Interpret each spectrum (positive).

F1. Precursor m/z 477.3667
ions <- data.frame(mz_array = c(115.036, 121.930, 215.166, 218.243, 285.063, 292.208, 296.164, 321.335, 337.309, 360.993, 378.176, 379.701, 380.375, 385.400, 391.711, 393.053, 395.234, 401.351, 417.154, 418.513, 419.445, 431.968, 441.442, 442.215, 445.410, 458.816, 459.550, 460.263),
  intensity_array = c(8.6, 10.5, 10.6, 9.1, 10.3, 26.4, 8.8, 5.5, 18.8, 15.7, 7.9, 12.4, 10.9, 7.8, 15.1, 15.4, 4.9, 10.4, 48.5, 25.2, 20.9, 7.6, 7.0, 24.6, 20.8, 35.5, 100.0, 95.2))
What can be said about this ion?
Best ion formula, uncertain: C28H49N2O4+. This scan alone may not settle the call. Much of the strong signal is not assigned to this ion. Retention time: 13.2 min.

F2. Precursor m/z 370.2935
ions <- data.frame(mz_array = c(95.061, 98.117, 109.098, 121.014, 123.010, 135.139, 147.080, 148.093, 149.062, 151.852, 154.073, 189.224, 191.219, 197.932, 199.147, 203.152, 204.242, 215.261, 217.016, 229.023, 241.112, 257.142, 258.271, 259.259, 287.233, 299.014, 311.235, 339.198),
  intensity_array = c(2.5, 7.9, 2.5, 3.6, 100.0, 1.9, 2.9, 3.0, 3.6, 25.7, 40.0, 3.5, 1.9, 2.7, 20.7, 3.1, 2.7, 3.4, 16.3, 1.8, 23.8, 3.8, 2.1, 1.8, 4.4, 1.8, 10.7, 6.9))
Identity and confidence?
Best ion formula, uncertain: C21H40NO4+. This scan alone may not settle the call. Much of the strong signal is not assigned to this ion. Retention time: 14.1 min.

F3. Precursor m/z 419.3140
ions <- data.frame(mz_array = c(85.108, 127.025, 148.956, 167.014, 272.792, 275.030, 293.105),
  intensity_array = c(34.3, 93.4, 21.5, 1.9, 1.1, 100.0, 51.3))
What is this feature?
Best ion formula, uncertain: C26H43O4+. This scan alone may not settle the call. Much of the strong signal is not assigned to this ion. Retention time: 13.3 min.

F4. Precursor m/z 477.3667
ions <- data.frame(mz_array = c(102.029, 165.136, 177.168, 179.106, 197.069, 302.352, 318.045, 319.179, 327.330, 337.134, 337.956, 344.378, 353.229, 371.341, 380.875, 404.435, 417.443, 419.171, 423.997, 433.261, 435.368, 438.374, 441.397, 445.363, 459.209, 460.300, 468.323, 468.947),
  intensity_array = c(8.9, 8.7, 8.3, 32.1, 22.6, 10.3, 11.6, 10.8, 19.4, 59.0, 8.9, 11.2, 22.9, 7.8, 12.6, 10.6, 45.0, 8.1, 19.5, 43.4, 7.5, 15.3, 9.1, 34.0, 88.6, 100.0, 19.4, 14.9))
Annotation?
Best ion formula, uncertain: C28H49N2O4+. This scan alone may not settle the call. Much of the strong signal is not assigned to this ion. Retention time: 13.7 min.

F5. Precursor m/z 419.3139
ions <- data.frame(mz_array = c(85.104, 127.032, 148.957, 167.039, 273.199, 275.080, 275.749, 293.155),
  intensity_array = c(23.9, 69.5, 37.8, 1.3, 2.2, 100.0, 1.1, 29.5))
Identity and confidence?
The ion is C26H43O4+. This scan alone may not settle the call. Much of the strong signal is not assigned to this ion. Retention time: 13.7 min.

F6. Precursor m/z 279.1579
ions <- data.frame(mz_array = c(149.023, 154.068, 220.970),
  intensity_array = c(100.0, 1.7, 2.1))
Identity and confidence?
C16H23O4+; most likely C16H22O4 as [M+H]+. No structure assigned. Likely class: Benzene and substituted derivatives. Retention time: 13.7 min.
Annotated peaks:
  149.023 = C8H5O3+
Possible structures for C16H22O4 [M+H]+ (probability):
  Dibutyl phthalate, CCCCOC(=O)c1ccccc1C(=O)OCCCC (0.27)
  Diisobutyl phthalate, CC(C)COC(=O)c1ccccc1C(=O)OCC(C)C (0.06)
  Octyl hydrogen phthalate, CCCCCCCCOC(=O)c1ccccc1C(=O)O (0.06)
  other (0.61)

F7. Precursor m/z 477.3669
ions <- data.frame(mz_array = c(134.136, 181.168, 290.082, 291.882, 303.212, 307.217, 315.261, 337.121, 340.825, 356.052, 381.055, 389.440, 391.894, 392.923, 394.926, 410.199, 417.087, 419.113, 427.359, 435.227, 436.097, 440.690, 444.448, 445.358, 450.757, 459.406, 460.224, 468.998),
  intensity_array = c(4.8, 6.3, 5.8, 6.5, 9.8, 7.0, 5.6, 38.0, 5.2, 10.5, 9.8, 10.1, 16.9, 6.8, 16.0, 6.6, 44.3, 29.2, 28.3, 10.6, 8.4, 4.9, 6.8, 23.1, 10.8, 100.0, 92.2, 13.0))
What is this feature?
Best ion formula, uncertain: C28H49N2O4+. This scan alone may not settle the call. Much of the strong signal is not assigned to this ion. Retention time: 13.1 min.

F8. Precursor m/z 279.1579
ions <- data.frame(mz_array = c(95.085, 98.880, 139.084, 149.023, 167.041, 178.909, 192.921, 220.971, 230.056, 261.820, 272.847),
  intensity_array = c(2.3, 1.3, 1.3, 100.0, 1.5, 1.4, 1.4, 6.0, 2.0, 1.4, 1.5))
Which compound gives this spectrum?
C16H23O4+; most likely C16H22O4 as [M+H]+. No structure assigned. Likely class: Benzene and substituted derivatives. Retention time: 13.2 min.
Annotated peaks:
  149.023 = C8H5O3+
Possible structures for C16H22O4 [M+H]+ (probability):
  Dibutyl phthalate, CCCCOC(=O)c1ccccc1C(=O)OCCCC (0.30)
  Diisobutyl phthalate, CC(C)COC(=O)c1ccccc1C(=O)OCC(C)C (0.11)
  MEHP, CCCCC(CC)COC(=O)c1ccccc1C(=O)O (0.08)
  Octyl hydrogen phthalate, CCCCCCCCOC(=O)c1ccccc1C(=O)O (0.05)
  other (0.46)

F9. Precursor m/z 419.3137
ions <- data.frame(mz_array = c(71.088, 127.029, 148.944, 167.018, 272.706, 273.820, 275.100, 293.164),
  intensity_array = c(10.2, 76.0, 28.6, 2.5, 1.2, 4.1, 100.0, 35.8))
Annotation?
The ion is C26H43O4+. This scan alone may not settle the call. Much of the strong signal is not assigned to this ion. Retention time: 13.5 min.

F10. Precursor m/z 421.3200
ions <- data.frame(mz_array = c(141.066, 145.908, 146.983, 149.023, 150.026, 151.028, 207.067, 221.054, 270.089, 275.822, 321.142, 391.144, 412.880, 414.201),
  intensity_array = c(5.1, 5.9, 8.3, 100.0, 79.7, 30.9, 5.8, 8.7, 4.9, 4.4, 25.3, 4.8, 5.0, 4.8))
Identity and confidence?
Best ion formula, uncertain: C26H43O4+. What was isolated is the M+2 isotope of that ion. Retention time: 13.4 min.

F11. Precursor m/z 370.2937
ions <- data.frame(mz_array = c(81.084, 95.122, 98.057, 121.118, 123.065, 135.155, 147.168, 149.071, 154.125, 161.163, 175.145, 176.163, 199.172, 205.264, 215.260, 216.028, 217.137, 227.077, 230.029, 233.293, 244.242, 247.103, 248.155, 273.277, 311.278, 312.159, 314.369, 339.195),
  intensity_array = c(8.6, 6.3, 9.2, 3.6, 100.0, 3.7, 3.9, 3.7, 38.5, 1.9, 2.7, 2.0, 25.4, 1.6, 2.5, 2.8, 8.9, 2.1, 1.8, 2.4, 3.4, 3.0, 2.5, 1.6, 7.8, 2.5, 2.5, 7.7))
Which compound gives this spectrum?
Best ion formula, uncertain: C21H40NO4+. This scan alone may not settle the call. Retention time: 13.3 min.
Annotated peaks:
  123.065 = C4H11O4+

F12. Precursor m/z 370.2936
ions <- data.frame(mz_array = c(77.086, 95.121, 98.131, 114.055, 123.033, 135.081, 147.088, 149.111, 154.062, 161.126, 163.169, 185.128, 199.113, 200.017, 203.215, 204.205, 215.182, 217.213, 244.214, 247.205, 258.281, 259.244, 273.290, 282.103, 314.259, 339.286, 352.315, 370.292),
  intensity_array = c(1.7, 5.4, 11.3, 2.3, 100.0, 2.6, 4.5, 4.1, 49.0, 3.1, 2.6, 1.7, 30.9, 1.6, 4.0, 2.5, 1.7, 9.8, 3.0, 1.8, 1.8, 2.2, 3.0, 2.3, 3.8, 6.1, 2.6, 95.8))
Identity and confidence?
Best ion formula, uncertain: C21H40NO4+. This scan alone may not settle the call. Retention time: 13.2 min.

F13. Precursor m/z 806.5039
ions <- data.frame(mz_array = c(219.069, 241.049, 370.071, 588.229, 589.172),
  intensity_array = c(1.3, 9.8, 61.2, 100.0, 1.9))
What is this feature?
Best ion formula, uncertain: C48H69N3NaO6+. This scan alone may not settle the call. Retention time: 14.0 min.

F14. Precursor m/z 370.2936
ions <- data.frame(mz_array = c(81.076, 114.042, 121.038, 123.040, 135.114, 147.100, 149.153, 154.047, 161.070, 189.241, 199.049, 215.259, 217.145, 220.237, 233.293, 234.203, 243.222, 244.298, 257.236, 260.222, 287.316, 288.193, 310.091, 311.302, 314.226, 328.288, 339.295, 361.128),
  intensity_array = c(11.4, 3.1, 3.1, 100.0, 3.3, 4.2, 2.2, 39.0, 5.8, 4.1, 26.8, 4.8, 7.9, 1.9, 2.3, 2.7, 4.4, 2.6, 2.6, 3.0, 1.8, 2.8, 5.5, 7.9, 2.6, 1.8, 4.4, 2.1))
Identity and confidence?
Best ion formula, uncertain: C21H40NO4+. Much of the strong signal is not assigned to this ion. Retention time: 13.7 min.

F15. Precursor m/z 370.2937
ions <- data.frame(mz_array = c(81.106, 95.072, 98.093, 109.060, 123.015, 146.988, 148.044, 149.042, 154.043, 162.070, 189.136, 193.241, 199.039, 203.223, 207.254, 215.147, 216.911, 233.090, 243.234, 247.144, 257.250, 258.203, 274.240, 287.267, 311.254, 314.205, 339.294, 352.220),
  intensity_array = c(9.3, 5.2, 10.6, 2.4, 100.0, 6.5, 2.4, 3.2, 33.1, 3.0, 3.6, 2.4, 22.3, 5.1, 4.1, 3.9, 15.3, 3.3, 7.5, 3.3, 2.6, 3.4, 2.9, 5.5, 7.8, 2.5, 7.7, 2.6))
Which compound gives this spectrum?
Best ion formula, uncertain: C21H40NO4+. This scan alone may not settle the call. Retention time: 13.8 min.

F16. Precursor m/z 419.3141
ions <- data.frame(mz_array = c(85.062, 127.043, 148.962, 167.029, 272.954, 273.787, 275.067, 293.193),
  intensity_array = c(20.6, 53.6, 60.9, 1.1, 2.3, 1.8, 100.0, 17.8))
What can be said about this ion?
Best ion formula, uncertain: C26H43O4+. This scan alone may not settle the call. Much of the strong signal is not assigned to this ion. Retention time: 14.0 min.

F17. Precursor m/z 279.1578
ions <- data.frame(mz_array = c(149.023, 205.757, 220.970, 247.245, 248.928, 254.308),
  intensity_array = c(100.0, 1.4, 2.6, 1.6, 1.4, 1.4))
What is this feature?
C16H23O4+; most likely C16H22O4 as [M+H]+. No structure assigned. Likely class: Benzene and substituted derivatives. Retention time: 13.5 min.
Annotated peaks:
  149.023 = C8H5O3+
Possible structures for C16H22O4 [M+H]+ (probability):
  Dibutyl phthalate, CCCCOC(=O)c1ccccc1C(=O)OCCCC (0.29)
  Diisobutyl phthalate, CC(C)COC(=O)c1ccccc1C(=O)OCC(C)C (0.06)
  Octyl hydrogen phthalate, CCCCCCCCOC(=O)c1ccccc1C(=O)O (0.06)
  other (0.59)

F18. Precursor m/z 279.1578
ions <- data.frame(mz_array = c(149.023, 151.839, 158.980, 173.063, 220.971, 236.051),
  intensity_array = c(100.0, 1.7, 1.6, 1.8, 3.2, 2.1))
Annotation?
C16H23O4+; most likely C16H22O4 as [M+H]+. No structure assigned. Likely class: Benzene and substituted derivatives. Retention time: 13.9 min.
Annotated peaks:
  149.023 = C8H5O3+
Possible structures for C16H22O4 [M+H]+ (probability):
  Dibutyl phthalate, CCCCOC(=O)c1ccccc1C(=O)OCCCC (0.29)
  Diisobutyl phthalate, CC(C)COC(=O)c1ccccc1C(=O)OCC(C)C (0.07)
  Octyl hydrogen phthalate, CCCCCCCCOC(=O)c1ccccc1C(=O)O (0.06)
  other (0.58)

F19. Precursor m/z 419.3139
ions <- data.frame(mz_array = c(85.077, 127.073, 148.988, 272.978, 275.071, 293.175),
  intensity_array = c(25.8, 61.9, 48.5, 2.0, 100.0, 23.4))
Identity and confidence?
Best ion formula, uncertain: C26H43O4+. This scan alone may not settle the call. Much of the strong signal is not assigned to this ion. Retention time: 13.8 min.

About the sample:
Sample origin: Homo sapiens
Instrument: LTQ Velos ETD
Sample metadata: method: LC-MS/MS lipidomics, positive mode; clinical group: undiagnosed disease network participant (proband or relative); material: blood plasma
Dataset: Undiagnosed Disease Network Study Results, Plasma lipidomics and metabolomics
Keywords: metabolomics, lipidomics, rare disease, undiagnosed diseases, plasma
